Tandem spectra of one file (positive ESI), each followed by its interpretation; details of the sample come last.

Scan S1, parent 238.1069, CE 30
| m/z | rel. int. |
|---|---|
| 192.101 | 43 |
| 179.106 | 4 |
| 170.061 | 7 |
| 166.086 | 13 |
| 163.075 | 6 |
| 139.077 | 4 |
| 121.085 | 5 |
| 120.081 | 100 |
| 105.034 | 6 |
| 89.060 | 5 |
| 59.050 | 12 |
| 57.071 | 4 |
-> Likely formula C12H15NO4 ([M+H]+, ion C12H16NO4+). Class: Carboxylic acids and derivatives. Elutes at 8.2 min.
Possible structures for C12H15NO4 [M+H]+ (probability): N-lactoyl-phenylalanine, CC(O)C(=O)NC(Cc1ccccc1)C(=O)O 0.30; 3-hydroxypropionyl phenylalanine, O=C(CCO)NC(Cc1ccccc1)C(=O)O 0.07; other 0.63
Assigned peaks: 170.061: C11H8NO+; 166.086: C9H12NO2+; 163.075: C10H11O2+; 120.081: C8H10N+; 105.034: C7H5O+; 89.060: C4H9O2+; 59.050: C3H7O+; 57.071: C4H9+

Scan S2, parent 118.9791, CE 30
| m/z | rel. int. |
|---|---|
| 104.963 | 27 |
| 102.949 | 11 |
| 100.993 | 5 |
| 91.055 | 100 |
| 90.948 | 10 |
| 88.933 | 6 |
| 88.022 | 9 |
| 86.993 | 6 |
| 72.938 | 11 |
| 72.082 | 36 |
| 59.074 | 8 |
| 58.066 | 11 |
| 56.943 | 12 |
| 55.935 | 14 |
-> Likely inorganic or metal-containing ion. This scan alone may not settle the call. Elutes at 8.2 min.

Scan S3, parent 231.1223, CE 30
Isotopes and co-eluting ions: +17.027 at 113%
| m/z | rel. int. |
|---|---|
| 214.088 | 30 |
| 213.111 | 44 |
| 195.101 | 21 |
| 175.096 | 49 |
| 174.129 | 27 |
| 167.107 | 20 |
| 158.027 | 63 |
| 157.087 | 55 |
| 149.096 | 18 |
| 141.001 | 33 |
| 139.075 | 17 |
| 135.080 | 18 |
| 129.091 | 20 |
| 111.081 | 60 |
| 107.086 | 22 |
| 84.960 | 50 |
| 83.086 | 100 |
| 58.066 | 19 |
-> Likely formula C11H18O5 ([M+H]+, ion C11H19O5+). Elutes at 8.2 min.
Assigned peaks: 175.096: C8H15O4+; 167.107: C10H15O2+; 157.087: C8H13O3+; 139.075: C8H11O2+; 135.080: C9H11O+; 129.091: C7H13O2+; 111.081: C7H11O+; 107.086: C8H11+; 83.086: C6H11+

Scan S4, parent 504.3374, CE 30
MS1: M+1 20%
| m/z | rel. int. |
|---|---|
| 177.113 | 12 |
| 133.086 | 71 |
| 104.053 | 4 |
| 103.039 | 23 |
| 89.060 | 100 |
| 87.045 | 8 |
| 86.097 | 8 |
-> Likely formula C22H46O11 ([M+NH4]+, ion C22H50NO11+). Class: Organooxygen compounds. Elutes at 8.3 min.
Possible structures for C22H46O11 [M+NH4]+ (probability): CCOCCOCCOCCOCCOCCOCCOCCOCCOCCOCCO 0.10; OCCOCCOCCOCCOCCCCOCCOCCOCCOCCOCCO 0.07; other 0.83
Assigned peaks: 177.113: C8H17O4+; 133.086: C6H13O3+; 103.039: C4H7O3+; 89.060: C4H9O2+; 87.045: C4H7O2+

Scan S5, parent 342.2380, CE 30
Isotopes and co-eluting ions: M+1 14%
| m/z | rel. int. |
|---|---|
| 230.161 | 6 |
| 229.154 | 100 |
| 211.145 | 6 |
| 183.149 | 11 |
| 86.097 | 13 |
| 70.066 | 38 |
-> Ion formula C17H32N3O4+; adduct and structure open. Elutes at 8.3 min.

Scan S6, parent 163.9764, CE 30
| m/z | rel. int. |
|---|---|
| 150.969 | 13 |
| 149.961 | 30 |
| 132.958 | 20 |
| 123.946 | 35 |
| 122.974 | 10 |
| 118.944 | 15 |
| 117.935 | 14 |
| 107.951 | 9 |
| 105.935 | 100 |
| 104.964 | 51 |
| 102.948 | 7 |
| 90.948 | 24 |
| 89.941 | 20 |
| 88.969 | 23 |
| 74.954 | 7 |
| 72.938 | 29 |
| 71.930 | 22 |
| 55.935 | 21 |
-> Likely inorganic or metal-containing ion. Elutes at 8.3 min.

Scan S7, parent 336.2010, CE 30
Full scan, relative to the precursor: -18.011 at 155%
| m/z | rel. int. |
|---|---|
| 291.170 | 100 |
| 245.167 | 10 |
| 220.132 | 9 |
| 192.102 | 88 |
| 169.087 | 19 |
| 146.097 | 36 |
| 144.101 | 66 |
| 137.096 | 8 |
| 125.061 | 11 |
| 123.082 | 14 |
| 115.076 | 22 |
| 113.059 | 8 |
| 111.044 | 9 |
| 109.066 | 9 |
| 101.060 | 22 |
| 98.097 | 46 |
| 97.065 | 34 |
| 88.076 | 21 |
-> Ion formula C15H30NO7+; adduct and structure open. This scan alone may not settle the call. Elutes at 8.3 min.
Assigned peaks: 169.087: C9H13O3+; 137.096: C9H13O+; 125.061: C7H9O2+; 123.082: C8H11O+; 115.076: C6H11O2+; 111.044: C6H7O2+; 109.066: C7H9O+; 101.060: C5H9O2+; 97.065: C6H9O+

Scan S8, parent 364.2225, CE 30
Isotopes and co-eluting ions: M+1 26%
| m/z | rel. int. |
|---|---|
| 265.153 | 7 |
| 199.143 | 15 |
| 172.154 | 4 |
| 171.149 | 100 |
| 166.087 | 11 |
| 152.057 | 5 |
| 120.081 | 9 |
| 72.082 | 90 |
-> [M+H]+ of C19H29N3O4; probably Val-Val-Phe, CC(C)C(N)C(=O)NC(C(=O)NC(Cc1ccccc1)C(=O)O)C(C)C or a near isomer. Class: Polypeptides. Elutes at 8.3 min.
Possible structures for C19H29N3O4 [M+H]+ (probability): Val-Val-Phe, CC(C)C(N)C(=O)NC(C(=O)NC(Cc1ccccc1)C(=O)O)C(C)C 0.75; other 0.25
Assigned peaks: 171.149: C9H19N2O+; 166.087: C9H12NO2+; 120.081: C8H10N+; 72.082: C4H10N+

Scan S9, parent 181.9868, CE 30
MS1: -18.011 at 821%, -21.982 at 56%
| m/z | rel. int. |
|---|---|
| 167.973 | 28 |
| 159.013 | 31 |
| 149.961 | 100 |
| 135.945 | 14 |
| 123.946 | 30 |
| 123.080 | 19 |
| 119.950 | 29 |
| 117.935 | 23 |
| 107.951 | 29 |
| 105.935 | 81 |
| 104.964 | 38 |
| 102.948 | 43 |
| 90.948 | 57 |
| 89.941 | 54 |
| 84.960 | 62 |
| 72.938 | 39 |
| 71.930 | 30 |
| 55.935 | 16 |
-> Likely inorganic or metal-containing ion. Elutes at 8.3 min.

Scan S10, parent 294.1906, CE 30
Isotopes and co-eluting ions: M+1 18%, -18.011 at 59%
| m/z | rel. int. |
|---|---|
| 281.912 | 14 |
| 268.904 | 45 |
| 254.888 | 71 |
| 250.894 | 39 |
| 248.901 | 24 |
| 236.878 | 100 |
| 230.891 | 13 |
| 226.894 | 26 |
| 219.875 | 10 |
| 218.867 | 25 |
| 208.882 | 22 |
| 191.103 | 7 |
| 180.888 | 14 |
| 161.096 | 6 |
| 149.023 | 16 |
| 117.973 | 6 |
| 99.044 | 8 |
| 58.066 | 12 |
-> Likely inorganic or metal-containing ion. Elutes at 8.2 min.

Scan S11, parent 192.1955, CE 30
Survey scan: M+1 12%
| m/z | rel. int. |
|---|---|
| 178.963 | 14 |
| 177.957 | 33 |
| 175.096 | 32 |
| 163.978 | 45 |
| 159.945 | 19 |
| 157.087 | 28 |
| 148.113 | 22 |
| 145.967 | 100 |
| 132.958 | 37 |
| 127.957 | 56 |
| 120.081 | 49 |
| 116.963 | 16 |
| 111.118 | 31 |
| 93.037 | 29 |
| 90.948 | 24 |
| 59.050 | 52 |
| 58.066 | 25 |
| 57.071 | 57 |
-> Ion formula probably C10H26NO2+. Much of the strong signal is not assigned to this ion. Elutes at 8.2 min.

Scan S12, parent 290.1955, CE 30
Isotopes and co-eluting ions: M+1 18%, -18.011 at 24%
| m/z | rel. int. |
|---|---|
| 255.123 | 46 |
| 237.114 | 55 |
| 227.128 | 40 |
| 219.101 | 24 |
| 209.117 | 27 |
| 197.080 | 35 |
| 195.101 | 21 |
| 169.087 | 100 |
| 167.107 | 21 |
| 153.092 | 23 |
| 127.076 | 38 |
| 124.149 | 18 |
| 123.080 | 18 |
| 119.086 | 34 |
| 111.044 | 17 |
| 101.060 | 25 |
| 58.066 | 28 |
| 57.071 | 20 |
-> Ion formula probably C14H28NO5+. Much of the strong signal is not assigned to this ion. Elutes at 8.2 min.

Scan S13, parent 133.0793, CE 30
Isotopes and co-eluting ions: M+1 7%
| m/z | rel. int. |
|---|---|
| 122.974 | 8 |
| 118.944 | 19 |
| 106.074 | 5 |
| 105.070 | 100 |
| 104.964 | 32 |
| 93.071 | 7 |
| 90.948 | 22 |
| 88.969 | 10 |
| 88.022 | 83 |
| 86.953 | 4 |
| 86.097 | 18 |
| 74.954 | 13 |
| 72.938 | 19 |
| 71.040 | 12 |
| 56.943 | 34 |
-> Ion formula probably C5H13N2S+. Much of the strong signal is not assigned to this ion. Elutes at 8.3 min.

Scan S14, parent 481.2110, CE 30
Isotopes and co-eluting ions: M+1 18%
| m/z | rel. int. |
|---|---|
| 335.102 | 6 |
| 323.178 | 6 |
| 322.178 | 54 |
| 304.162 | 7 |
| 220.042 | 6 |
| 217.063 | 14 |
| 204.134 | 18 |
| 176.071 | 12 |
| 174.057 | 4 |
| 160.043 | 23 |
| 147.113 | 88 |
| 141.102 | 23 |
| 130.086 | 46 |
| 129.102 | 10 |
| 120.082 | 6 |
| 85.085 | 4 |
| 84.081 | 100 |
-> Tentatively penicilloyl polylysine, CC1(C)SC(C(NC(=O)Cc2ccccc2)C(=O)NCCCCC(N)C(=O)O)NC1C(=O)O or a related isomer (C22H32N4O6S, [M+H]+). Class: Carboxylic acids and derivatives. Elutes at 8.2 min.
Possible structures for C22H32N4O6S [M+H]+ (probability): penicilloyl polylysine, CC1(C)SC(C(NC(=O)Cc2ccccc2)C(=O)NCCCCC(N)C(=O)O)NC1C(=O)O 0.33; other 0.67
Assigned peaks: 335.102: C11H19N4O6S+; 322.178: C16H24N3O4+; 176.071: C10H10NO2+; 160.043: C6H10NO2S+; 147.113: C6H15N2O2+; 141.102: C7H13N2O+; 130.086: C6H12NO2+; 129.102: C6H13N2O+; 84.081: C5H10N+

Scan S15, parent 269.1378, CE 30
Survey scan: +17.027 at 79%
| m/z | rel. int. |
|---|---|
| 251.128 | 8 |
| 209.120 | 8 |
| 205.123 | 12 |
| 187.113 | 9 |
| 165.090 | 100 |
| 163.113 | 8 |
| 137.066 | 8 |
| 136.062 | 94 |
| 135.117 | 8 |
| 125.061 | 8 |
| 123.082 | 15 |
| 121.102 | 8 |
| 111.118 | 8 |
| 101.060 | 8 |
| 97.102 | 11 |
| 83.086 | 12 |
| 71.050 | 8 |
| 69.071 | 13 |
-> Ion formula probably C14H21O5+. The call may need more than this one scan. Elutes at 8.2 min.

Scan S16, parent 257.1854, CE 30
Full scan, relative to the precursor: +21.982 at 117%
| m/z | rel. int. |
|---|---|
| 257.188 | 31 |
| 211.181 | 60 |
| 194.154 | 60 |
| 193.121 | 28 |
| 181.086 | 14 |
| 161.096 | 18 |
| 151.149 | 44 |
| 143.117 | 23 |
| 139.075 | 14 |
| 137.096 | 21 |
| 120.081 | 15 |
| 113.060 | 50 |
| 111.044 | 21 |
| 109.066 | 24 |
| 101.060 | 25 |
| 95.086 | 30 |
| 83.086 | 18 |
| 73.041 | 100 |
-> Likely formula C13H24N2O3 ([M+H]+, ion C13H25N2O3+). Elutes at 8.2 min.
Assigned peaks: 257.188: precursor; 211.181: C12H23N2O+; 194.154: C12H20NO+; 161.096: C11H13O+; 151.149: C11H19+; 139.075: C8H11O2+; 137.096: C9H13O+; 120.081: C8H10N+; 113.060: C6H9O2+; 111.044: C6H7O2+; 109.066: C7H9O+; 101.060: C5H9O2+; 95.086: C7H11+; 83.086: C6H11+; 73.041: C2H5N2O+

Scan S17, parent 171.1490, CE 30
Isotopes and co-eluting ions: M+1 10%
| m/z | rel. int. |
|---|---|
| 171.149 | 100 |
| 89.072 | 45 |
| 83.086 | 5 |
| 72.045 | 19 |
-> Tentatively 3-Cyclohexyl-1,1-dimethylurea, CN(C)C(=O)NC1CCCCC1 (C9H18N2O, [M+H]+). Elutes at 8.2 min.
Possible structures for C9H18N2O [M+H]+ (probability): 3-Cyclohexyl-1,1-dimethylurea, CN(C)C(=O)NC1CCCCC1 0.66; other 0.34
Assigned peaks: 171.149: precursor; 89.072: C3H9N2O+; 83.086: C6H11+; 72.045: C3H6NO+

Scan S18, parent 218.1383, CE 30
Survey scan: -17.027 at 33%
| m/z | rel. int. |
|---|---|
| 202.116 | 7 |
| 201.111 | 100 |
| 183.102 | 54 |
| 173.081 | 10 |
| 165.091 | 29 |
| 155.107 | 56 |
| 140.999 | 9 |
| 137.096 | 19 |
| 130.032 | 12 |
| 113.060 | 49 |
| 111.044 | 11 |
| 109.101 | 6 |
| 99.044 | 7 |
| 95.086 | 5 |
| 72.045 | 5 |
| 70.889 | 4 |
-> Likely formula C10H16O4 ([M+NH4]+, ion C10H20NO4+). Elutes at 8.2 min.
Possible structures for C10H16O4 [M+NH4]+ (probability): Camphoric acid, CC1(C(=O)O)CCC(C(=O)O)C1(C)C 0.37; 5,7-dioxodecanoic acid, CCCC(=O)CC(=O)CCCC(=O)O 0.05; 2-[1-(carboxymethyl)cyclohexyl]acetic acid, O=C(O)CC1(CC(=O)O)CCCCC1 0.03; other 0.55
Assigned peaks: 183.102: C10H15O3+; 173.081: C8H13O4+; 155.107: C9H15O2+; 137.096: C9H13O+; 113.060: C6H9O2+; 111.044: C6H7O2+; 109.101: C8H13+; 99.044: C5H7O2+; 95.086: C7H11+

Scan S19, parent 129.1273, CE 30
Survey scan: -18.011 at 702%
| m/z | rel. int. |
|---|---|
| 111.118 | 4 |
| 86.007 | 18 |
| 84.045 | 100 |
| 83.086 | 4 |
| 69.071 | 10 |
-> Likely formula C8H16O ([M+H]+, ion C8H17O+). Much of the strong signal is not assigned to this ion. Elutes at 8.2 min.

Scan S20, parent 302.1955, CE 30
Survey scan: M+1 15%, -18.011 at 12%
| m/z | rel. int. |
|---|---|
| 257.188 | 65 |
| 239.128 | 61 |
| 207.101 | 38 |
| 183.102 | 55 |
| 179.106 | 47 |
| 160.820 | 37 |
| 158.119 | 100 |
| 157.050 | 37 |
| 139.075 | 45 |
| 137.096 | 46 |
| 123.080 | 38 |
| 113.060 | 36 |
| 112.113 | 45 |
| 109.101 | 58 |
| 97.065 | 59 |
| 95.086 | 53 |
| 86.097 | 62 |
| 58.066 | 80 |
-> Ion formula probably C15H28NO5+. Elutes at 8.2 min.
Assigned peaks: 239.128: C13H19O4+; 183.102: C10H15O3+; 158.119: C8H16NO2+; 157.050: C7H9O4+; 139.075: C8H11O2+; 137.096: C9H13O+; 123.080: C8H11O+; 113.060: C6H9O2+; 112.113: C7H14N+; 109.101: C8H13+; 97.065: C6H9O+; 95.086: C7H11+; 86.097: C5H12N+; 58.066: C3H8N+

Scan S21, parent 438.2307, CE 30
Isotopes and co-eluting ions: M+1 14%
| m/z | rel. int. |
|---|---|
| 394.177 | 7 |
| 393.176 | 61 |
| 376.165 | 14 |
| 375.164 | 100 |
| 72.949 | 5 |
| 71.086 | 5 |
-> Mass differences fit C2H7N to 393.176. Formula candidates: C23H36NO5S+ (score 0.19, explains 70%). Elutes at 8.4 min.

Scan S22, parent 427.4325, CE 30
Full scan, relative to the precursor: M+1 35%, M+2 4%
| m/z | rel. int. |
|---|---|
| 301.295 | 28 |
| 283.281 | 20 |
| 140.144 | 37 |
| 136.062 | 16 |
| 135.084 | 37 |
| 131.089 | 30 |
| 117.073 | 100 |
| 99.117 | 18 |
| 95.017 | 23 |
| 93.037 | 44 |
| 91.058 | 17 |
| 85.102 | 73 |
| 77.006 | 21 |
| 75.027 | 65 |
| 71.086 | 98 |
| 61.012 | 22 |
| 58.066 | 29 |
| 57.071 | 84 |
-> By mass alone: 140.144 C9H18N+, 136.062 C5H6N5+, 99.117 C7H15+, 85.102 C6H13+, 71.086 C5H11+. Elutes at 8.2 min.

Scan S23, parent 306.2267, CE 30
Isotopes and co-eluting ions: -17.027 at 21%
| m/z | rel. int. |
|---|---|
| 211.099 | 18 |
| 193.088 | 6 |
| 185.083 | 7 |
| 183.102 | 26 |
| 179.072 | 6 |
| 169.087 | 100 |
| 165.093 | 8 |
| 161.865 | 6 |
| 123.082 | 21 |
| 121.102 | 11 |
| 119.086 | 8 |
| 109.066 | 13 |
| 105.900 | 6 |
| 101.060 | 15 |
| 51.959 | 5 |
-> By mass alone: 119.086 C9H11+, 101.060 C5H9O2+. Elutes at 8.2 min.

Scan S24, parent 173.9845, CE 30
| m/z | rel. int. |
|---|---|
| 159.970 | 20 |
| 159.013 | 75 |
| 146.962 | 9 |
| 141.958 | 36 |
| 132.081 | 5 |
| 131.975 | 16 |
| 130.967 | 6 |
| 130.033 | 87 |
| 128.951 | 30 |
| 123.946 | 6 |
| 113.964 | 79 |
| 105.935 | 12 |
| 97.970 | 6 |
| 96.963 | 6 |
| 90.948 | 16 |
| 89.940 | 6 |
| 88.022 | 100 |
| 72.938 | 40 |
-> Likely inorganic or metal-containing ion. Elutes at 8.3 min.

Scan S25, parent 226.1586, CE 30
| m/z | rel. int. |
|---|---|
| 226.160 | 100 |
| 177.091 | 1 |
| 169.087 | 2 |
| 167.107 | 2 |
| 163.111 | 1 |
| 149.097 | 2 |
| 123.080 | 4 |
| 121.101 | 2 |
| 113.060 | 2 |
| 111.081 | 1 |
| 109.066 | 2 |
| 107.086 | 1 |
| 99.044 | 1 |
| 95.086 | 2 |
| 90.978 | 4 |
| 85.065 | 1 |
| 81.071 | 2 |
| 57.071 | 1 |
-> Ion formula probably C16H20N+. This scan alone may not settle the call. Elutes at 8.3 min.

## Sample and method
Source: Homo sapiens
Mass spectrometer: Agilent 6545 QTOF
Strain: MDA-MB-231
Material: breast cancer cells
Genotype: control (empty vector)
Extract: 80% methanol
Run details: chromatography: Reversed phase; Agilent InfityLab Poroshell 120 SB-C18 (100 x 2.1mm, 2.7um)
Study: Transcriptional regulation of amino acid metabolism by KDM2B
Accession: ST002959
